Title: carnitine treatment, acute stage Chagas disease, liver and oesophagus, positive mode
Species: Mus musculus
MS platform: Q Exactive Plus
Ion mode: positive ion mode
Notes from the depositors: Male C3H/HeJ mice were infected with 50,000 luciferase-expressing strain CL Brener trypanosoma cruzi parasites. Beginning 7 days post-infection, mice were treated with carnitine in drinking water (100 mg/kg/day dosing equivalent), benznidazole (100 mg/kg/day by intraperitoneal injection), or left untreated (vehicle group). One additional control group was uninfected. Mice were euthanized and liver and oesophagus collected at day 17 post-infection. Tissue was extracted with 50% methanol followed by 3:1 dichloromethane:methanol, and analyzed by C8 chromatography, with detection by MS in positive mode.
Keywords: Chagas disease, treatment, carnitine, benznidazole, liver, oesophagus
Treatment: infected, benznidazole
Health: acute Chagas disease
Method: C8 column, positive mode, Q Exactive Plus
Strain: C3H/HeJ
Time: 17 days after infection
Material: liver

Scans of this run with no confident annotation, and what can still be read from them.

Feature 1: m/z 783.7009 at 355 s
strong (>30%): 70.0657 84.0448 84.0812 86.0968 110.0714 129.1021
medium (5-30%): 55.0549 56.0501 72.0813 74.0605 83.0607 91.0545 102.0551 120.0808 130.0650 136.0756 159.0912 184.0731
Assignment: Low-mass fragments fit 159.0912 C10H11N2+, 130.0650 C9H8N+, 120.0808 C8H10N+, 110.0714 C5H8N3+, 102.0551 C4H8NO2+, 91.0545 C7H7+, 86.0968 C5H12N+, 84.0812 C5H10N+, 84.0448 C4H6NO+, 83.0607 C4H7N2+, 74.0605 C3H8NO+, 72.0813 C4H10N+, 70.0657 C4H8N+, 56.0501 C3H6N+, 55.0549 C4H7+.

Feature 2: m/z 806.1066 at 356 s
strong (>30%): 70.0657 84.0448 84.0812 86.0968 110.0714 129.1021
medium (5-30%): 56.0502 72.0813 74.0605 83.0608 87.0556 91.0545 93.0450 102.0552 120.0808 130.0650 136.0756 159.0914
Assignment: Low-mass fragments fit 159.0914 C10H11N2+, 130.0650 C9H8N+, 120.0808 C8H10N+, 110.0714 C5H8N3+, 102.0552 C4H8NO2+, 93.0450 C5H5N2+, 91.0545 C7H7+, 87.0556 C3H7N2O+, 86.0968 C5H12N+, 84.0812 C5H10N+, 84.0448 C4H6NO+, 83.0608 C4H7N2+, 74.0605 C3H8NO+, 72.0813 C4H10N+, 70.0657 C4H8N+, 56.0502 C3H6N+.

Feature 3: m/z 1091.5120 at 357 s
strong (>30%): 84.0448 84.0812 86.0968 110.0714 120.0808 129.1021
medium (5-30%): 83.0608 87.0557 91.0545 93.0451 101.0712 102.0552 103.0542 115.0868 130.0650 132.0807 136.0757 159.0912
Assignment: Low-mass fragments fit 159.0912 C10H11N2+, 132.0807 C9H10N+, 130.0650 C9H8N+, 120.0808 C8H10N+, 115.0868 C5H11N2O+, 110.0714 C5H8N3+, 103.0542 C8H7+, 102.0552 C4H8NO2+, 101.0712 C4H9N2O+, 93.0451 C5H5N2+, 91.0545 C7H7+, 87.0557 C3H7N2O+, 86.0968 C5H12N+, 84.0812 C5H10N+, 84.0448 C4H6NO+, 83.0608 C4H7N2+.

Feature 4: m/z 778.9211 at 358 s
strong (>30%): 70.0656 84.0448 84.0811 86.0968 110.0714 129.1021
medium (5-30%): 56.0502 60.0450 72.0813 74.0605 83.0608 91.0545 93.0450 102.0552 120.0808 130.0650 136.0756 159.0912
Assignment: Low-mass fragments fit 159.0912 C10H11N2+, 130.0650 C9H8N+, 120.0808 C8H10N+, 110.0714 C5H8N3+, 102.0552 C4H8NO2+, 93.0450 C5H5N2+, 91.0545 C7H7+, 86.0968 C5H12N+, 84.0811 C5H10N+, 84.0448 C4H6NO+, 83.0608 C4H7N2+, 74.0605 C3H8NO+, 72.0813 C4H10N+, 70.0656 C4H8N+, 60.0450 C2H6NO+, 56.0502 C3H6N+.

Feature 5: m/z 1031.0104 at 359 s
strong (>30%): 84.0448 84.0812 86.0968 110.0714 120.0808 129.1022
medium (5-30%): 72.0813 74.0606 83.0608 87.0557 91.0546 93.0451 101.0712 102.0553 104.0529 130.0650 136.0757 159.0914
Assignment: Low-mass fragments fit 159.0914 C10H11N2+, 130.0650 C9H8N+, 120.0808 C8H10N+, 110.0714 C5H8N3+, 102.0553 C4H8NO2+, 101.0712 C4H9N2O+, 93.0451 C5H5N2+, 91.0546 C7H7+, 87.0557 C3H7N2O+, 86.0968 C5H12N+, 84.0812 C5H10N+, 84.0448 C4H6NO+, 83.0608 C4H7N2+, 74.0606 C3H8NO+, 72.0813 C4H10N+.

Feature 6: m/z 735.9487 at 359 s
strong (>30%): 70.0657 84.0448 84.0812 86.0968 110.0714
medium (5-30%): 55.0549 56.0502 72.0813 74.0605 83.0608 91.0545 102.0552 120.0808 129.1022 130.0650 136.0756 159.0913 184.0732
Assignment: Low-mass fragments fit 159.0913 C10H11N2+, 130.0650 C9H8N+, 120.0808 C8H10N+, 110.0714 C5H8N3+, 102.0552 C4H8NO2+, 91.0545 C7H7+, 86.0968 C5H12N+, 84.0812 C5H10N+, 84.0448 C4H6NO+, 83.0608 C4H7N2+, 74.0605 C3H8NO+, 72.0813 C4H10N+, 70.0657 C4H8N+, 56.0502 C3H6N+, 55.0549 C4H7+.

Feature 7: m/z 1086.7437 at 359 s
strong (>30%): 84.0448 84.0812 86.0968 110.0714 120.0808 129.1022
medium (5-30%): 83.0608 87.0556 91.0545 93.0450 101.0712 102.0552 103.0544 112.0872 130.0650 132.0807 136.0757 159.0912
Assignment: Low-mass fragments fit 159.0912 C10H11N2+, 132.0807 C9H10N+, 130.0650 C9H8N+, 120.0808 C8H10N+, 110.0714 C5H8N3+, 103.0544 C8H7+, 102.0552 C4H8NO2+, 101.0712 C4H9N2O+, 93.0450 C5H5N2+, 91.0545 C7H7+, 87.0556 C3H7N2O+, 86.0968 C5H12N+, 84.0812 C5H10N+, 84.0448 C4H6NO+, 83.0608 C4H7N2+.

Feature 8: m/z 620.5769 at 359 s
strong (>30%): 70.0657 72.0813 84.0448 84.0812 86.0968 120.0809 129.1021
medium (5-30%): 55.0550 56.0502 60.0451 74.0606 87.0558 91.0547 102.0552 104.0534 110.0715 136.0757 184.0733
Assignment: Formula candidates: C43H74NO+, score 0.59. Assuming C43H74NO+: fragments: 136.0757 C8H10NO+, 120.0809 C8H10N+, 91.0547 C7H7+, 86.0968 C5H12N+, 84.0812 C5H10N+, 84.0448 C4H6NO+, 74.0606 C3H8NO+, 72.0813 C4H10N+, 70.0657 C4H8N+, 60.0451 C2H6NO+, 56.0502 C3H6N+, 55.0550 C4H7+.

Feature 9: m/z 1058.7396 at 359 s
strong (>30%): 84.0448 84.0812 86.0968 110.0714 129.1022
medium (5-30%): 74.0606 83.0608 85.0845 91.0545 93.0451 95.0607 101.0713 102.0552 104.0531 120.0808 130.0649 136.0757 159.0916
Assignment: Low-mass fragments fit 159.0916 C10H11N2+, 130.0649 C9H8N+, 120.0808 C8H10N+, 110.0714 C5H8N3+, 102.0552 C4H8NO2+, 101.0713 C4H9N2O+, 95.0607 C5H7N2+, 93.0451 C5H5N2+, 91.0545 C7H7+, 86.0968 C5H12N+, 84.0812 C5H10N+, 84.0448 C4H6NO+, 83.0608 C4H7N2+, 74.0606 C3H8NO+.

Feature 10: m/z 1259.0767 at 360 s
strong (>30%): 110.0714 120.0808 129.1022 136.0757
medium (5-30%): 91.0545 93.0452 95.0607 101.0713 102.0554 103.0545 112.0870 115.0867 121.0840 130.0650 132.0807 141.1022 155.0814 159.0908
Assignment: Low-mass fragments fit 132.0807 C9H10N+, 130.0650 C9H8N+, 120.0808 C8H10N+, 115.0867 C5H11N2O+, 112.0870 C5H10N3+, 110.0714 C5H8N3+, 103.0545 C8H7+, 102.0554 C4H8NO2+, 101.0713 C4H9N2O+, 95.0607 C5H7N2+, 93.0452 C5H5N2+, 91.0545 C7H7+.

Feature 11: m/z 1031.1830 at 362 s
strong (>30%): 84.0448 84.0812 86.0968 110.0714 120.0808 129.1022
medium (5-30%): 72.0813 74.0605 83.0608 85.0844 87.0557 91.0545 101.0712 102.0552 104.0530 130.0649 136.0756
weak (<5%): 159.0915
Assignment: Low-mass fragments fit 130.0649 C9H8N+, 120.0808 C8H10N+, 110.0714 C5H8N3+, 102.0552 C4H8NO2+, 101.0712 C4H9N2O+, 91.0545 C7H7+, 87.0557 C3H7N2O+, 86.0968 C5H12N+, 84.0812 C5H10N+, 84.0448 C4H6NO+, 83.0608 C4H7N2+, 74.0605 C3H8NO+, 72.0813 C4H10N+.

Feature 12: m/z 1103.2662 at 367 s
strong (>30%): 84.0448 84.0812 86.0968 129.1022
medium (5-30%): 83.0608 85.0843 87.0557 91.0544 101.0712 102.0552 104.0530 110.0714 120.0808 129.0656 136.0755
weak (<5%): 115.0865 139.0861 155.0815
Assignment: Low-mass fragments fit 129.0656 C5H9N2O2+, 120.0808 C8H10N+, 110.0714 C5H8N3+, 102.0552 C4H8NO2+, 101.0712 C4H9N2O+, 91.0544 C7H7+, 87.0557 C3H7N2O+, 86.0968 C5H12N+, 84.0812 C5H10N+, 84.0448 C4H6NO+, 83.0608 C4H7N2+.

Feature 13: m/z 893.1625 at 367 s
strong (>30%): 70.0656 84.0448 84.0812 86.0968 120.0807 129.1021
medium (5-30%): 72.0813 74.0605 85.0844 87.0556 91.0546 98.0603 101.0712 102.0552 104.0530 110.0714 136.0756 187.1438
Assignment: Low-mass fragments fit 120.0807 C8H10N+, 110.0714 C5H8N3+, 102.0552 C4H8NO2+, 101.0712 C4H9N2O+, 98.0603 C5H8NO+, 91.0546 C7H7+, 87.0556 C3H7N2O+, 86.0968 C5H12N+, 84.0812 C5H10N+, 84.0448 C4H6NO+, 74.0605 C3H8NO+, 72.0813 C4H10N+, 70.0656 C4H8N+.

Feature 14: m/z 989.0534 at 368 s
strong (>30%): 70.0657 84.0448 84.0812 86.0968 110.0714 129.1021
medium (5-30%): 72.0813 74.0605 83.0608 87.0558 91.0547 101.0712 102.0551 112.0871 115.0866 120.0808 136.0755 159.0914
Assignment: Low-mass fragments fit 159.0914 C10H11N2+, 120.0808 C8H10N+, 115.0866 C5H11N2O+, 110.0714 C5H8N3+, 102.0551 C4H8NO2+, 101.0712 C4H9N2O+, 91.0547 C7H7+, 87.0558 C3H7N2O+, 86.0968 C5H12N+, 84.0812 C5H10N+, 84.0448 C4H6NO+, 83.0608 C4H7N2+, 74.0605 C3H8NO+, 72.0813 C4H10N+, 70.0657 C4H8N+.

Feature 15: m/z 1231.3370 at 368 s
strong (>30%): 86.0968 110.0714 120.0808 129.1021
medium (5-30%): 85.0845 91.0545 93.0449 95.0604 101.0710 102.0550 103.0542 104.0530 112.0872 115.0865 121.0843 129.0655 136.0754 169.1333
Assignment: Low-mass fragments fit 129.0655 C5H9N2O2+, 120.0808 C8H10N+, 115.0865 C5H11N2O+, 110.0714 C5H8N3+, 103.0542 C8H7+, 102.0550 C4H8NO2+, 101.0710 C4H9N2O+, 95.0604 C5H7N2+, 93.0449 C5H5N2+, 91.0545 C7H7+, 86.0968 C5H12N+.

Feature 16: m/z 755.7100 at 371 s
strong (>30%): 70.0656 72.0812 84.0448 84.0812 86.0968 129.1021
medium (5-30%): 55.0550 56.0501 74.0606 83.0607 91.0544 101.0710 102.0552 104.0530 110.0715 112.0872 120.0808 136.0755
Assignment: Low-mass fragments fit 120.0808 C8H10N+, 102.0552 C4H8NO2+, 101.0710 C4H9N2O+, 91.0544 C7H7+, 86.0968 C5H12N+, 84.0812 C5H10N+, 84.0448 C4H6NO+, 83.0607 C4H7N2+, 74.0606 C3H8NO+, 72.0812 C4H10N+, 70.0656 C4H8N+, 56.0501 C3H6N+, 55.0550 C4H7+.

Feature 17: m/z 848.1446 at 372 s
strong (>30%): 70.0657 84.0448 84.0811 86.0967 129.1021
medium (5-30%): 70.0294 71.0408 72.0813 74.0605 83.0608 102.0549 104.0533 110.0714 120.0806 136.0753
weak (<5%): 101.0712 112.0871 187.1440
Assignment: Low-mass fragments fit 120.0806 C8H10N+, 110.0714 C5H8N3+, 102.0549 C4H8NO2+, 86.0967 C5H12N+, 84.0811 C5H10N+, 84.0448 C4H6NO+, 83.0608 C4H7N2+, 74.0605 C3H8NO+, 72.0813 C4H10N+, 70.0657 C4H8N+, 70.0294 C3H4NO+.

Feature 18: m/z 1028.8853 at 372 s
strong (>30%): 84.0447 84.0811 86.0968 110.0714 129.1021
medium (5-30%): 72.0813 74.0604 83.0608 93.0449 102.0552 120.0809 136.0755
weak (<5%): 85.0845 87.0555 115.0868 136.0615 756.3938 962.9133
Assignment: Low-mass fragments fit 120.0809 C8H10N+, 110.0714 C5H8N3+, 102.0552 C4H8NO2+, 93.0449 C5H5N2+, 86.0968 C5H12N+, 84.0811 C5H10N+, 84.0447 C4H6NO+, 83.0608 C4H7N2+, 74.0604 C3H8NO+, 72.0813 C4H10N+.

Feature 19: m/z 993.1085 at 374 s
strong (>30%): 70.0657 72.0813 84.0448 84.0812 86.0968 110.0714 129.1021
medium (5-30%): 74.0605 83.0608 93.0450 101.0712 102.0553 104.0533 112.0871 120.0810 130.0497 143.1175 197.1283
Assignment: Low-mass fragments fit 130.0497 C5H8NO3+, 120.0810 C8H10N+, 112.0871 C5H10N3+, 110.0714 C5H8N3+, 102.0553 C4H8NO2+, 101.0712 C4H9N2O+, 93.0450 C5H5N2+, 86.0968 C5H12N+, 84.0812 C5H10N+, 84.0448 C4H6NO+, 83.0608 C4H7N2+, 74.0605 C3H8NO+, 72.0813 C4H10N+, 70.0657 C4H8N+.

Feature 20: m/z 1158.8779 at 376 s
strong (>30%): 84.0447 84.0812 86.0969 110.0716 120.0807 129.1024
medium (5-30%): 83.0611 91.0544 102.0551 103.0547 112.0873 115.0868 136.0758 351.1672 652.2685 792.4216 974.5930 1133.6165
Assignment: Low-mass fragments fit 120.0807 C8H10N+, 115.0868 C5H11N2O+, 103.0547 C8H7+, 102.0551 C4H8NO2+, 91.0544 C7H7+, 86.0969 C5H12N+, 84.0812 C5H10N+, 84.0447 C4H6NO+, 83.0611 C4H7N2+.

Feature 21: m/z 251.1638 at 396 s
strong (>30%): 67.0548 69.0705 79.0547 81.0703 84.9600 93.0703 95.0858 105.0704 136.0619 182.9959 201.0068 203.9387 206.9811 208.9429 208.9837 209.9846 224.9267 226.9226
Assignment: The ion is C15H23O3+. Some main peaks are unassigned, so the spectrum may be mixed.

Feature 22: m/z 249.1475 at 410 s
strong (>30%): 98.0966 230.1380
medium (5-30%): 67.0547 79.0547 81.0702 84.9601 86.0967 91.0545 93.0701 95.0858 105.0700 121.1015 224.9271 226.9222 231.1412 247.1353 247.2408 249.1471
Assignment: Low-mass fragments fit 121.1015 C9H13+, 105.0700 C8H9+, 98.0966 C6H12N+, 95.0858 C7H11+, 93.0701 C7H9+, 91.0545 C7H7+, 86.0967 C5H12N+, 81.0702 C6H9+, 79.0547 C6H7+, 67.0547 C5H7+.

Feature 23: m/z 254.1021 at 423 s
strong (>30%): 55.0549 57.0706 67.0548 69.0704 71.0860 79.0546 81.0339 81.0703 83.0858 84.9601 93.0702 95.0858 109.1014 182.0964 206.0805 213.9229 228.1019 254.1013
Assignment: Formula candidates: C12H16NO5+, score 0.88. Top candidate: [M+H]+ of C12H15NO5. Assuming C12H16NO5+: fragments: 206.0805 C11H12NO3+, 109.1014 C8H13+, 95.0858 C7H11+, 93.0702 C7H9+, 83.0858 C6H11+, 81.0703 C6H9+, 81.0339 C5H5O+, 79.0546 C6H7+, 71.0860 C5H11+, 69.0704 C5H9+, 67.0548 C5H7+, 57.0706 C4H9+, 55.0549 C4H7+.
